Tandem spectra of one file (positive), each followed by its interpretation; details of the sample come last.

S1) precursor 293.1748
(81.070 23) C6H9+
(95.049 22) C6H7O+
(95.086 36) C7H11+
(101.060 87) C5H9O2+
(107.070 26) C4H11O3+
(109.101 31) C8H13+
(119.086 20) C9H11+
(121.101 24)
(129.055 100) C6H9O3+
(133.101 26)
(135.080 20) C9H11O+
(145.101 20)
(151.112 40) C10H15O+
(163.112 20) C11H15O+
(219.138 32) C14H19O2+
(233.154 82) C15H21O2+
(261.149 100) C16H21O3+
(275.201 25)
ID: Ion formula C17H25O4+; adduct and structure open. This scan alone may not settle the call. It comes off at 632 s.

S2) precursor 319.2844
(81.070 5) C6H9+
(85.101 6) C6H13+
(89.060 100)
(93.070 4)
(95.086 5) C7H11+
(107.071 5) C4H11O3+
(107.086 5) C8H11+
(109.101 5) C8H13+
(119.086 5) C9H11+
(121.101 5)
(123.080 5) C8H11O+
(133.086 15)
(133.101 4)
(145.101 4)
(151.097 83) C6H15O4+
(157.102 4)
(161.133 4)
(301.215 5)
ID: Tentatively Triethylene Glycol Monododecyl Ether, CCCCCCCCCCCCOCCOCCOCCO or a related isomer (C18H38O4, [M+H]+). Likely class: Organooxygen compounds. It comes off at 632 s.
Structure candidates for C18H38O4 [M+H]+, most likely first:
  Triethylene Glycol Monododecyl Ether, CCCCCCCCCCCCOCCOCCOCCO, p=0.59
  not listed, p=0.41

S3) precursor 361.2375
(79.055 19) C6H7+
(81.070 18) C6H9+
(91.054 42) C7H7+
(93.070 23) C7H9+
(95.086 16) C7H11+
(97.065 50) C6H9O+
(101.060 100) C5H9O2+
(105.070 20) C8H9+
(119.086 19) C9H11+
(123.081 16) C8H11O+
(125.060 28) C7H9O2+
(129.055 52) C6H9O3+
(131.086 16) C10H11+
(143.086 17) C11H11+
(147.081 17) C10H11O+
(185.132 17) C14H17+
(252.136 15) C14H20O4+•
(361.240 20) C22H33O4+ (precursor)
ID: C22H33O4+; most likely C22H32O4 as [M+H]+. No structure assigned. It comes off at 633 s.

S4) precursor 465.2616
(81.070 19) C6H9+
(83.086 14) C6H11+
(93.070 10) C7H9+
(95.086 18) C7H11+
(97.101 6) C7H13+
(98.984 14) H4O4P+
(107.086 10) C8H11+
(109.101 9) C8H13+
(121.101 14)
(123.081 7) C8H11O+
(123.117 6) C9H15+
(135.117 13) C10H15+
(155.011 50) C3H8O5P+
(219.211 6) C16H27+
(237.222 7) C16H29O+
(311.258 100) C19H35O3+
(385.293 16)
(447.245 13)
ID: Ion formula probably C22H42O8P+. It comes off at 634 s.

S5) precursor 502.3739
(85.101 23) C6H13+
(87.044 8) C4H7O2+
(89.060 100)
(93.070 11) C7H9+
(119.086 7) C9H11+
(121.065 54) C8H9O+
(133.086 75)
(135.080 6) C9H11O+
(147.081 14) C10H11O+
(149.096 8) C10H13O+
(163.112 6) C11H15O+
(165.091 47) C10H13O2+
(177.112 17)
(209.117 16) C12H17O3+
(247.206 27) C17H27O+
(291.232 43)
(359.207 56) C18H31O7+
(485.349 29) C27H49O7+
ID: Tentatively CCCCCCCCCc1ccc(OCCOCCOCCOCCOCCOCCO)cc1 or a related isomer (C27H48O7, [M+NH4]+). Likely class: Benzene and substituted derivatives. It comes off at 634 s.
Structure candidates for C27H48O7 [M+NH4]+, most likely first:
  CCCCCCC(C)(C)c1ccc(OCCOCCOCCOCCOCCOCCO)cc1, p=0.21
  CCCCCCCCCc1ccc(OCCOCCOCCOCCOCCOCCO)cc1, p=0.14
  not listed, p=0.65

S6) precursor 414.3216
(85.101 17) C6H13+
(89.060 43)
(93.070 8) C7H9+
(121.065 59) C8H9O+
(133.086 22)
(147.081 6) C10H11O+
(165.091 40) C10H13O2+
(177.112 6)
(183.102 4)
(209.117 11) C12H17O3+
(247.206 4)
(271.154 100) C14H23O5+
(291.232 5)
(397.295 7) C23H41O5+
ID: C23H44NO5+; most likely C23H40O5 as [M+NH4]+. No structure assigned. It comes off at 635 s.
Structure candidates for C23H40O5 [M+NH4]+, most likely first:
  CCCCCCC(C)(C)c1ccc(OCCOCCOCCOCCO)cc1, p=0.30
  not listed, p=0.70

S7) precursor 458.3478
(85.101 25) C6H13+
(89.060 100)
(93.070 18) C7H9+
(107.086 7) C8H11+
(119.086 7) C9H11+
(121.065 95) C8H9O+
(133.086 73)
(135.080 9) C9H11O+
(147.080 13) C10H11O+
(149.096 17) C10H13O+
(163.112 7) C11H15O+
(165.091 57) C10H13O2+
(177.112 10)
(209.117 27) C12H17O3+
(247.206 19) C17H27O+
(291.232 26)
(315.181 95) C16H27O6+
(441.321 32) C25H45O6+
ID: Tentatively CCCCCCCCCc1ccc(OCCOCCOCCOCCOCCO)cc1 or a related isomer (C25H44O6, [M+NH4]+). Likely class: Benzene and substituted derivatives. It comes off at 635 s.
Structure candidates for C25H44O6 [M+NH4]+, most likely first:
  CCCCCCC(C)(C)c1ccc(OCCOCCOCCOCCOCCO)cc1, p=0.28
  CCCCCCCCCc1ccc(OCCOCCOCCOCCOCCO)cc1, p=0.14
  not listed, p=0.58

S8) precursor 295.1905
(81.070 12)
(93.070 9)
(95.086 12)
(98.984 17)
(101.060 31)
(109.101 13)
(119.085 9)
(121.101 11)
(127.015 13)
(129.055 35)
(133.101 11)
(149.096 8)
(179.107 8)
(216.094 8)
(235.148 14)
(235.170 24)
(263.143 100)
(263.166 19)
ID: Ion formula C17H27O4+; adduct and structure open. It comes off at 637 s.

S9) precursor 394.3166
(77.060 9) C3H9O2+
(81.070 8) C6H9+
(87.044 56) C4H7O2+
(89.060 27) C4H9O2+
(103.039 43) C4H7O3+
(103.076 16) C5H11O2+
(113.096 8) C7H13O+
(119.086 8) C9H11+
(133.101 8)
(151.097 12) C6H15O4+
(163.097 100) C7H15O4+
(189.164 9) C14H21+
(191.092 28) C8H15O5+
(209.102 70) C8H17O6+
(231.175 8)
(249.185 51)
(266.212 13)
(281.211 46) C17H29O3+
ID: C20H44NO6+; most likely C20H40O6 as [M+NH4]+. No structure assigned. This scan alone may not settle the call. It comes off at 638 s.
Structure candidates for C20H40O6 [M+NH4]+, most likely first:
  2-[2-[2-(2-hydroxyethoxy)ethoxy]ethoxy]ethyl dodecanoate, CCCCCCCCCCCC(=O)OCCOCCOCCOCCO, p=0.28
  not listed, p=0.72

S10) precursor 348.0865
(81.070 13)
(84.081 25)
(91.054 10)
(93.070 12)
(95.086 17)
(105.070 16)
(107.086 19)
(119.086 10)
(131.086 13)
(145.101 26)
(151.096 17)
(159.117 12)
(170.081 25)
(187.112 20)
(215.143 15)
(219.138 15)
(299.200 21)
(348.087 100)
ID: By mass alone: 170.081 C8H12NO3+, 151.096 C6H15O4+, 119.086 C9H11+, 107.086 C8H11+, 105.070 C8H9+, 95.086 C7H11+, 93.070 C7H9+, 91.054 C7H7+, 84.081 C5H10N+, 81.070 C6H9+. It comes off at 638 s.

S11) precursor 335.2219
(81.070 17) C6H9+
(93.070 16) C7H9+
(95.086 18) C7H11+
(105.070 9) C8H9+
(107.086 16) C8H11+
(109.101 14) C8H13+
(119.086 15) C9H11+
(121.101 13)
(133.101 12)
(135.080 17) C9H11O+
(137.096 12) C9H13O+
(149.096 14) C10H13O+
(161.097 11) C11H13O+
(175.112 11) C12H15O+
(179.107 10) C11H15O2+
(271.169 11) C18H23O2+
(303.197 31)
(335.223 100) C20H31O4+ (precursor)
ID: Ion formula C20H31O4+; adduct and structure open. It comes off at 639 s.

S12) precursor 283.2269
(81.070 41) C6H9+
(93.070 30) C7H9+
(95.086 44) C7H11+
(97.101 25) C7H13+
(107.085 41) C8H11+
(109.101 40) C8H13+
(119.086 24) C9H11+
(121.101 44)
(123.117 25) C9H15+
(125.096 76) C8H13O+
(133.101 21)
(135.117 27) C10H15+
(149.132 18) C11H17+
(161.096 90)
(205.195 31) C15H25+
(215.180 19) C16H23+
(233.190 30) C16H25O+
(251.201 100) C16H27O2+
ID: Tentatively the lipid FA 16:2;O methyl ester (C17H30O3, [M+H]+). It comes off at 641 s.

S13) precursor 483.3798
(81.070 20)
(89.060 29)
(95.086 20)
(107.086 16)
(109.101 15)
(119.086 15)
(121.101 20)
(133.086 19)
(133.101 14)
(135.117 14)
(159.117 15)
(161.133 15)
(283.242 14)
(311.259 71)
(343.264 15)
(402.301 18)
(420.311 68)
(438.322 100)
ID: Neutral losses: C2H7N to 438.322. By mass alone: 161.133 C12H17+, 159.117 C12H15+, 135.117 C10H15+, 119.086 C9H11+, 109.101 C8H13+, 107.086 C8H11+, 95.086 C7H11+, 89.060 C4H9O2+, 81.070 C6H9+. It comes off at 641 s.

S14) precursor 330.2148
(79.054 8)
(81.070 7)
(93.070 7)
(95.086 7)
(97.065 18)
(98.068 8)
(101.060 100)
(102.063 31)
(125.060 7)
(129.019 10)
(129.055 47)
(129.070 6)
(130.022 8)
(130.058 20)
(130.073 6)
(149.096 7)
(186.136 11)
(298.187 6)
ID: Ion formula C21H29O3+; adduct and structure open. What was isolated is the M+1 isotope of that ion. It comes off at 642 s.

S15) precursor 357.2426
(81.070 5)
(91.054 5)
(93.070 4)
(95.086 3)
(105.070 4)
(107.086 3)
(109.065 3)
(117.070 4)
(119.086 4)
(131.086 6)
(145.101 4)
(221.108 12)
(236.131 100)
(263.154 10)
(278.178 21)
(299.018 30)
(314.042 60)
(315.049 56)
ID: Ion formula probably C23H33O3+. This scan alone may not settle the call. Some main peaks are unassigned, so the spectrum may be mixed. It comes off at 645 s.

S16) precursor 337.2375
(81.070 15) C6H9+
(85.101 17) C6H13+
(89.060 70)
(90.063 21)
(93.070 11) C7H9+
(95.086 17) C7H11+
(107.086 10) C8H11+
(109.102 16) C8H13+
(119.086 12) C9H11+
(121.101 13)
(149.096 17) C10H13O+
(151.097 47) C6H15O4+
(152.100 27)
(203.107 11)
(221.154 100) C14H21O2+
(281.154 11)
(305.214 31)
(337.237 21) C20H33O4+ (precursor)
ID: C20H33O4+; most likely C20H32O4 as [M+H]+. No structure assigned. This scan alone may not settle the call. It comes off at 646 s.

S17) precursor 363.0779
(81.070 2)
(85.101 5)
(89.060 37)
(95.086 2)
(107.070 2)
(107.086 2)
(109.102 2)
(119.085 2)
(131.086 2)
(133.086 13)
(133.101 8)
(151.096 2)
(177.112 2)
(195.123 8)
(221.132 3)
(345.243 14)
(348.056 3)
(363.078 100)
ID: By mass alone: 151.096 C6H15O4+, 119.085 C9H11+, 109.102 C8H13+, 107.086 C8H11+, 107.070 C4H11O3+, 89.060 C4H9O2+, 85.101 C6H13+, 81.070 C6H9+. It comes off at 646 s.

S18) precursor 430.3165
(81.070 13) C6H9+
(93.070 9) C7H9+
(95.086 10) C7H11+
(97.065 13) C6H9O+
(99.044 11) C5H7O2+
(105.070 8) C8H9+
(109.065 23) C7H9O+
(109.101 12) C8H13+
(119.085 7) C9H11+
(121.101 7)
(123.081 7) C8H11O+
(123.117 9) C9H15+
(133.102 7)
(141.091 31) C8H13O2+
(159.117 7) C12H15+
(169.122 100) C10H17O2+
(265.180 33)
(293.211 30)
ID: Ion formula probably C23H44NO6+. This ion alone may not settle the call. It comes off at 648 s.

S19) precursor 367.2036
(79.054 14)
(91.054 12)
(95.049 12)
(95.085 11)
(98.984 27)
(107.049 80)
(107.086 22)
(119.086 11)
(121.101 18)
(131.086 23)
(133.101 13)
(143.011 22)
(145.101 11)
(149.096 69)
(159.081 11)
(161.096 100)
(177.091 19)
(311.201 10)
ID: By mass alone: 149.096 C10H13O+, 131.086 C10H11+, 119.086 C9H11+, 107.086 C8H11+, 107.049 C7H7O+, 95.085 C7H11+, 95.049 C6H7O+, 91.054 C7H7+, 79.054 C6H7+. Candidate ion formulas, none certain: C20H32O4P+ (91% of fragment height). It comes off at 649 s.

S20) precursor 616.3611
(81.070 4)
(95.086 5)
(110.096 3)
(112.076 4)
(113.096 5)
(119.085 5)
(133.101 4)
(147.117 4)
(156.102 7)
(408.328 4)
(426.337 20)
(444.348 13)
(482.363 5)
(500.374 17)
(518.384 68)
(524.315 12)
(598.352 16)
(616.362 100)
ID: Neutral losses: H2O to 598.352. Candidate ion formulas, none certain: C33H55KNO7+ (100% of fragment height). The first would be C33H55NO7 as [M+K]+. Under C33H55KNO7+: peaks explained: 598.352 C33H53KNO6+, 524.315 C30H47KNO4+, 518.384 C31H52NO5+, 500.374 C31H50NO4+, 482.363 C31H48NO3+, 444.348 C28H46NO3+, 426.337 C28H44NO2+, 408.328 C28H42NO+, 156.102 C8H14NO2+, 147.117 C11H15+, 119.085 C9H11+, 113.096 C7H13O+, 112.076 C6H10NO+, 110.096 C7H12N+, 95.086 C7H11+, 81.070 C6H9+. It comes off at 649 s.

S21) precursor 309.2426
(79.055 12) C6H7+
(81.070 24) C6H9+
(83.086 13) C6H11+
(93.070 25) C7H9+
(95.049 20) C6H7O+
(95.086 17) C7H11+
(97.101 11) C7H13+
(105.070 13) C8H9+
(107.086 27) C8H11+
(109.101 19) C8H13+
(121.101 12)
(125.096 14) C8H13O+
(133.101 19)
(135.117 18) C10H15+
(149.133 16) C11H17+
(151.112 26) C10H15O+
(161.132 15) C12H17+
(277.217 100) C18H29O2+
ID: Probably FA 18:3;O methyl ester, C19H32O3, as [M+H]+. It comes off at 652 s.

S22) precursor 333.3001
(89.060 100)
(107.070 6) C4H11O3+
(109.101 4)
(119.086 4)
(133.086 11)
(151.097 59) C6H15O4+
(314.948 3)
ID: Tentatively 2-[2-(2-tridecoxyethoxy)ethoxy]ethanol, CCCCCCCCCCCCCOCCOCCOCCO or a related isomer (C19H40O4, [M+H]+). Likely class: Organooxygen compounds. It comes off at 656 s.
Structure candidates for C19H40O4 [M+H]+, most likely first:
  2-[2-(2-tridecoxyethoxy)ethoxy]ethanol, CCCCCCCCCCCCCOCCOCCOCCO, p=0.51
  not listed, p=0.49

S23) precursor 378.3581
(85.049 4)
(87.044 12) C4H7O2+
(89.060 63)
(90.063 7)
(91.889 7)
(91.894 6)
(98.134 4)
(107.070 6) C4H11O3+
(109.102 5) C8H13+
(133.086 21)
(133.102 4)
(134.090 6)
(151.097 57) C6H15O4+
(190.903 5)
(195.123 19)
(196.127 11)
(200.228 4)
(255.232 100)
ID: Ion formula C21H48NO4+; adduct and structure open. Likely class: Organooxygen compounds. It comes off at 656 s.

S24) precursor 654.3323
(83.049 5) C5H7O+
(147.117 9) C11H15+
(295.110 3)
(314.883 5)
(314.929 6)
(314.961 3)
(337.023 27) C11H15O8P2+
(393.087 20) C15H23O8P2+
(469.120 12)
(525.181 40) C25H35O8P2+
(581.243 100) C29H43O8P2+
(637.306 79) C33H51O8P2+
ID: Tentatively CC(C)(C)c1ccc(OP2(=O)OCC3(CO2)COP(=O)(Oc2ccc(C(C)(C)C)cc2C(C)(C)C)OC3)c(C(C)(C)C)c1 (C33H50O8P2, [M+NH4]+). Likely class: Organic phosphoric acids and derivatives. It comes off at 657 s.
Structure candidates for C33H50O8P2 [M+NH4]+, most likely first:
  CC(C)(C)c1ccc(OP2(=O)OCC3(CO2)COP(=O)(Oc2ccc(C(C)(C)C)cc2C(C)(C)C)OC3)c(C(C)(C)C)c1, p=0.66
  not listed, p=0.34

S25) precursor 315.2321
(81.070 23) C6H9+
(91.054 28) C7H7+
(93.070 23) C7H9+
(105.070 23) C8H9+
(107.086 18) C8H11+
(117.070 71) C9H9+
(119.085 27) C9H11+
(121.101 20)
(129.070 22) C10H9+
(131.086 49) C10H11+
(145.101 36)
(159.117 28) C12H15+
(173.132 29) C13H17+
(223.148 18)
(241.196 21) C18H25+
(265.195 30) C20H25+
(283.206 39) C20H27O+
(315.232 100) C21H31O2+ (precursor)
ID: Tentatively the lipid FA 20:5;O methyl ester (C21H32O3, [M+H-H2O]+). It comes off at 660 s.

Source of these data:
Source given for the study: Ocean Environmental Samples
Acquired on: Q Exactive
Sample metadata: method: Q Exactive
Title: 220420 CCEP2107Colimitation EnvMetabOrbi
Keywords: Ocean
